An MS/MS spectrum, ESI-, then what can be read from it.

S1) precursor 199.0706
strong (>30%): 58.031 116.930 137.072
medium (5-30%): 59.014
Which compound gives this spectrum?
Ion formula probably C8H11N2O4-. The spectrum may be mixed. It comes off at 4.5 min. Collision energy 30.
Peaks:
58.031 C2H4NO-
59.014 C2H3O2-
137.072 C7H9N2O-

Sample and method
MS platform: ABI Sciex 6600 TripleTOF
Preparation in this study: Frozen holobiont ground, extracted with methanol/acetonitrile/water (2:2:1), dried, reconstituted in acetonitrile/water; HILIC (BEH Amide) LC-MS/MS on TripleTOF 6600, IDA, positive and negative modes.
Run type: pooled QC
Method: HILIC, negative mode
Run details: chromatography: HILIC; ACQUITY UPLC BEH Amide (100 x 2.1mm,1.7um); material: Holobiont; sample source: holobiont
Title: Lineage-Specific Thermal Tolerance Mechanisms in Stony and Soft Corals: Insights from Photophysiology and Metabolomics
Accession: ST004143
